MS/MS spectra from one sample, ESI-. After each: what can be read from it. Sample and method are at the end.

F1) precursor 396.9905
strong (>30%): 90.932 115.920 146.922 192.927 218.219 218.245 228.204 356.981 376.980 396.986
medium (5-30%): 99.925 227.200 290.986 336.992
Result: Reads as inorganic or metal-containing ion. The spectrum may be mixed. tR 7.3 min. Energy setting: 40.

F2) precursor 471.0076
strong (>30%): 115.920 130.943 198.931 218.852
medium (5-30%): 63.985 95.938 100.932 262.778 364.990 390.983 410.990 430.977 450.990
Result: Reads as inorganic or metal-containing ion. The spectrum may be mixed. tR 7.3 min. Energy setting: 40.

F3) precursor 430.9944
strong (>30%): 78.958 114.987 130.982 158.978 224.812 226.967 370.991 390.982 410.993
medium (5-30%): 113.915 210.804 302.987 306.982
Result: Reads as inorganic or metal-containing ion. The spectrum may be mixed. tR 7.3 min. Energy setting: 40.

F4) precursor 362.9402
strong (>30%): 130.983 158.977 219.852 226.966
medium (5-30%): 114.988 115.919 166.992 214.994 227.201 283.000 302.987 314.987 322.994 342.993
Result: Reads as inorganic or metal-containing ion. The spectrum may be mixed. tR 7.4 min. Energy setting: 40.

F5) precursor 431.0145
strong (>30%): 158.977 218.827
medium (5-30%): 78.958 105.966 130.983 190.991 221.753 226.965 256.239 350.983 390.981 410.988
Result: Reads as inorganic or metal-containing ion. The spectrum may be mixed. tR 7.5 min. Energy setting: 40.

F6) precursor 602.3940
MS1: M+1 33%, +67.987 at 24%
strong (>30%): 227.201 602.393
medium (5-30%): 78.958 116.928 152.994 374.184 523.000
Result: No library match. Candidate ion formulas, none certain: C28H62NO8P2- (score 0.52, explains 80%). Assuming C28H62NO8P2-: fragment formulas: 374.184 C14H34NO6P2-, 227.201 C14H27O2-, 152.994 C3H6O5P-, 78.958 O3P-. tR 7.5 min. Energy setting: 40.

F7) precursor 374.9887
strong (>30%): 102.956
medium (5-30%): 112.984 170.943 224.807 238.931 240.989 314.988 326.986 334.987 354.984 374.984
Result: Reads as inorganic or metal-containing ion. The spectrum may be mixed. tR 7.5 min. Energy setting: 40.

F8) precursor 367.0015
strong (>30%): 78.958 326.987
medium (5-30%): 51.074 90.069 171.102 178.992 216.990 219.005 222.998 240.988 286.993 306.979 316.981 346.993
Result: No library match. Formula: undetermined. The spectrum may be mixed. tR 7.6 min. Energy setting: 40.

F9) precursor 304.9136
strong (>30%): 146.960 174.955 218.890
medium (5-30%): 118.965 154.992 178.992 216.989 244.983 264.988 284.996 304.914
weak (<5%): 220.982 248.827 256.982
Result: Reads as inorganic or metal-containing ion. The spectrum may be mixed. tR 7.6 min. Energy setting: 40.

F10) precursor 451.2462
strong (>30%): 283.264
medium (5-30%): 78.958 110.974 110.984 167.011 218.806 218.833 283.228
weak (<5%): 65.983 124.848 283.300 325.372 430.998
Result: C21H40O8P-; most likely C21H41O8P as [M-H]-. No structure assigned. The spectrum may be mixed. tR 7.7 min. Energy setting: 40.
Peak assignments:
  78.958 = O3P-
  110.984 = CH4O4P-
  167.011 = C4H8O5P-
  283.228 = C17H31O3-
  283.264 = C18H35O2-

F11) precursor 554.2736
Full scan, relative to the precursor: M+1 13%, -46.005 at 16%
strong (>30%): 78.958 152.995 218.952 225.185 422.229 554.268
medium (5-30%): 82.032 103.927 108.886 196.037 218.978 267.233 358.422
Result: Best ion formula, uncertain: C24H45NO11P-. This ion alone may not settle the call. tR 7.8 min. Energy setting: 40.
Peak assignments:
  78.958 = O3P-
  152.995 = C3H6O5P-
  196.037 = C5H11NO5P-
  225.185 = C14H25O2-
  422.229 = C19H37NO7P-
  554.268 = precursor

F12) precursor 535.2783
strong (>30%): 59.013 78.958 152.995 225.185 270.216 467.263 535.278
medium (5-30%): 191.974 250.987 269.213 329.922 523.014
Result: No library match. Candidate ion formulas, none certain: C23H45N4O6P2- (score 0.30, explains 89%). The spectrum may be mixed. tR 7.8 min. Energy setting: 40.

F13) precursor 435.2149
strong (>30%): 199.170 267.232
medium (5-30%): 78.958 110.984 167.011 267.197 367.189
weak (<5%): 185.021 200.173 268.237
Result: Tentatively the lipid LPG 14:1 (C20H39O9P, [M-H-H2O]-). This ion alone may not settle the call. The spectrum may be mixed. tR 7.8 min. Energy setting: 40.
Peak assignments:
  78.958 = O3P-
  110.984 = CH4O4P-
  167.011 = C4H8O5P-
  185.021 = C4H10O6P-
  199.170 = C12H23O2-
  267.232 = C17H31O2-
  367.189 = C16H32O7P-

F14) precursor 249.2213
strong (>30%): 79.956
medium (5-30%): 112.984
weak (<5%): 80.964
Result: Best ion formula, uncertain: C17H29O-. This ion alone may not settle the call. The spectrum may be mixed. tR 8.0 min. Energy setting: 40.

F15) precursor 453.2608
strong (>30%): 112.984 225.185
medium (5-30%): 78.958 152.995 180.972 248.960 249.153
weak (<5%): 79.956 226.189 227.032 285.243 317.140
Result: Best ion formula, uncertain: C21H42O8P-. This ion alone may not settle the call. The spectrum may be mixed. tR 8.0 min. Energy setting: 40.
Peak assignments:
  78.958 = O3P-
  152.995 = C3H6O5P-
  225.185 = C14H25O2-
  227.032 = C6H12O7P-

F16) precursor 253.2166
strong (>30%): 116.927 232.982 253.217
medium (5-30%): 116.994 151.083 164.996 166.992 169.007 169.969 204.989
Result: Best ion formula, uncertain: C16H29O2-. Possibly formed in the source. Some main peaks are unassigned, so the spectrum may be mixed. The spectrum may be mixed. tR 8.0 min. Energy setting: 40.

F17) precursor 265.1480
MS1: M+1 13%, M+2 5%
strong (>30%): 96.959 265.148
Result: C12H25O4S-; most likely C12H26O4S as [M-H]-. No structure assigned. Class: Organic sulfuric acids and derivatives. tR 8.1 min. Energy setting: 40.
Structure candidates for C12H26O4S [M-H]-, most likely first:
  26% Dodecyl sulfate, CCCCCCCCCCCCOS(=O)(=O)O
  6% dodecan-6-yl hydrogen sulfate, CCCCCCC(CCCCC)OS(=O)(=O)O
  5% dodecan-5-yl hydrogen sulfate, CCCCCCCC(CCCC)OS(=O)(=O)O
  5% 4-methylundecyl hydrogen sulfate, CCCCCCCC(C)CCCOS(=O)(=O)O
  5% 5-methylundecyl hydrogen sulfate, CCCCCCC(C)CCCCOS(=O)(=O)O
  53% none of these
Peak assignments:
  96.959 = HO4S-
  265.148 = precursor

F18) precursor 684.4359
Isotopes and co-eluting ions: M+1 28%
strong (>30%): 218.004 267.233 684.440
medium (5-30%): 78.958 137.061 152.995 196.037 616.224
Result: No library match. Candidate ion formulas, none certain: C33H68NO9P2- (score 0.58, explains 92%). Assuming C33H68NO9P2-: assigned ions: 267.233 C17H31O2-, 196.037 C5H11NO5P-, 152.995 C3H6O5P-, 78.958 O3P-. tR 8.2 min. Energy setting: 40.

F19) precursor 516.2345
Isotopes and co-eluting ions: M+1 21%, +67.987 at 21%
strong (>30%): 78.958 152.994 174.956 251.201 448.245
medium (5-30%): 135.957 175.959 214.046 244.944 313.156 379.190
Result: Tentatively the lipid LPE 16:2 (C21H40NO7P, [M-H+HCOONa]-). This ion alone may not settle the call. tR 8.2 min. Energy setting: 40.
Peak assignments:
  78.958 = O3P-
  244.944 = C5H3NaO8P-
  251.201 = C16H27O2-
  313.156 = C16H26O4P-
  448.245 = C21H39NO7P-

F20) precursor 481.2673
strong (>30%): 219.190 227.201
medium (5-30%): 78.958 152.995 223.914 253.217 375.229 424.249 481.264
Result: C21H42N2O8P-; most likely C21H43N2O8P as [M-H]-. No structure assigned. The spectrum may be mixed. tR 8.2 min. Energy setting: 40.
Structure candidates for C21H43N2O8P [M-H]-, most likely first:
  13% CCCCCCCCCCCCCC(=O)OCC(COP(=O)(O)OCCN)OC(=O)NC (in silico)
  7% CCCCCCCCCCCCCC(=O)OCC(COP(=O)(O)OCCN)OC(=O)CN (in silico)
  80% none of these
Peak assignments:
  78.958 = O3P-
  152.995 = C3H6O5P-
  227.201 = C14H27O2-
  253.217 = C16H29O2-
  375.229 = C19H36O5P-
  481.264 = precursor

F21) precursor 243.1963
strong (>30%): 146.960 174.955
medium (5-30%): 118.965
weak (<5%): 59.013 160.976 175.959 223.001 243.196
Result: C14H27O3-; most likely C14H28O3 as [M-H]-. No structure assigned. Some main peaks are unassigned, so the spectrum may be mixed. The spectrum may be mixed. tR 8.2 min. Energy setting: 40.

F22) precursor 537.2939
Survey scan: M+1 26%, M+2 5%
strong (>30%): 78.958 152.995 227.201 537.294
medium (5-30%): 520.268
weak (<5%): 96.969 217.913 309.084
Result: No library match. Candidate ion formulas, none certain: C24H46N2O9P- (score 0.13, explains 87%). Precursor loses NH3 to 520.268. tR 8.4 min. Energy setting: 40.

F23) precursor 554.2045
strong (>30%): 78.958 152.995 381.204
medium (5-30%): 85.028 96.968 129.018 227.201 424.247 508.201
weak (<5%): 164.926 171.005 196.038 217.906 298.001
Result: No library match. Candidate ion formulas, none certain: C26H38NO8P2- (score 0.13, explains 87%). The spectrum may be mixed. tR 8.4 min. Energy setting: 40.

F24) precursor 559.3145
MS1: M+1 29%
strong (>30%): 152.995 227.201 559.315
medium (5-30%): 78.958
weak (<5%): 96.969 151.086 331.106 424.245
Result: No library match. Candidate ion formulas, none certain: C27H48N2O8P- (score 0.14, explains 92%). tR 8.6 min. Energy setting: 40.

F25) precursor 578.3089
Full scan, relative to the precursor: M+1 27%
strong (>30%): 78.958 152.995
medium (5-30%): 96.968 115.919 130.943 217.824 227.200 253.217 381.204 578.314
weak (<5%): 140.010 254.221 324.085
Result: C27H49NO10P-; most likely C27H50NO10P as [M-H]-. No structure assigned. Class: Glycerophospholipids. tR 8.6 min. Energy setting: 40.
Structure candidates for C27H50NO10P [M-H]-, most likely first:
  9% CCCCCCC=CCCCCCCCC(=O)OCC(O)COP(=O)(O)OCC(NC(=O)CCCC)C(=O)O
  3% CCC=CCCC(=O)NC(COP(=O)(O)OCC(O)COC(=O)CCCCCCCCCCCCC)C(=O)O (in silico)
  88% none of these
Peak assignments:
  78.958 = O3P-
  96.968 = H2O4P-
  152.995 = C3H6O5P-
  227.200 = C14H27O2-
  253.217 = C16H29O2-

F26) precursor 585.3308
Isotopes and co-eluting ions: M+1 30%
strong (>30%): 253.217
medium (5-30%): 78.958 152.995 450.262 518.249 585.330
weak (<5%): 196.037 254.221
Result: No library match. Candidate ion formulas, none certain: C29H50N2O8P- (score 0.26, explains 90%). tR 8.6 min. Energy setting: 40.

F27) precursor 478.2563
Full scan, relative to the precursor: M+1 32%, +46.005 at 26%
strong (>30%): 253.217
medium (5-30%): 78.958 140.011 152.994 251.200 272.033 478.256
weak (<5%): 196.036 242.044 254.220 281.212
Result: C22H41NO8P-; most likely C22H42NO8P as [M-H]-. No structure assigned. A better scan would help confirm this. tR 8.7 min. Energy setting: 40.
Structure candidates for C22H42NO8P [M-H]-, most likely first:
  6% CCCCCCC=CCCCCCCCC(=O)OCCCOP(=O)(O)OCC(N)C(=O)O
  3% CCCCCCC=CCCCCCCCC(=O)OCC(O)COP(=O)(O)OCCNC=O (in silico)
  3% CCCCCC=CCCCCCCCC(=O)NCCOP(=O)(O)OCC(O)COC(C)=O
  3% CCCCC=CCCCCCCCC(=O)NCCOP(=O)(O)OCC(O)COC(=O)CC
  85% none of these
Peak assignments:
  78.958 = O3P-
  140.011 = C2H7NO4P-
  152.994 = C3H6O5P-
  251.200 = C16H27O2-
  253.217 = C16H29O2-
  478.256 = precursor

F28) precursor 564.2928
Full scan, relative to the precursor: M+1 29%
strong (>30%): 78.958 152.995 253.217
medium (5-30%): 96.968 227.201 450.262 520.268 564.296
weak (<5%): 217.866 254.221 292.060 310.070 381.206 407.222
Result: Likely the lipid PS 20:1 (C26H48NO10P, [M-H]-). tR 8.8 min. Energy setting: 40.
Peak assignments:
  78.958 = O3P-
  96.968 = H2O4P-
  152.995 = C3H6O5P-
  227.201 = C14H27O2-
  253.217 = C16H29O2-
  450.262 = C21H41NO7P-
  564.296 = precursor

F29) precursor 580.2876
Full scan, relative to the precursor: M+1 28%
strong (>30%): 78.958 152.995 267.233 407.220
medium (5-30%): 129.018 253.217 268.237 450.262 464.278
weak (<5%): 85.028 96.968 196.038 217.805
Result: C26H47NO11P-; most likely C26H48NO11P as [M-H]-. No structure assigned. Class: Glycerophospholipids. A better scan would help confirm this. tR 9.0 min. Energy setting: 40.
Peak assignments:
  78.958 = O3P-
  85.028 = C4H5O2-
  129.018 = C5H5O4-
  152.995 = C3H6O5P-
  196.038 = C5H11NO5P-
  253.217 = C16H29O2-
  267.233 = C17H31O2-
  407.220 = C19H36O7P-
  450.262 = C21H41NO7P-
  464.278 = C22H43NO7P-

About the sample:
Source: Edwardsiella tarda
Mass spectrometer: Agilent 6470A
This injection: medium: M9 minimal medium; time: 5 h; material: Bacterial cells; treatment: control (no arginine); strain: ATCC 15947; chromatography: Normal phase; Agilent ZORBAX Eclipse Plus C18 (100 x 2.1 mm, 3.5 µm)
Data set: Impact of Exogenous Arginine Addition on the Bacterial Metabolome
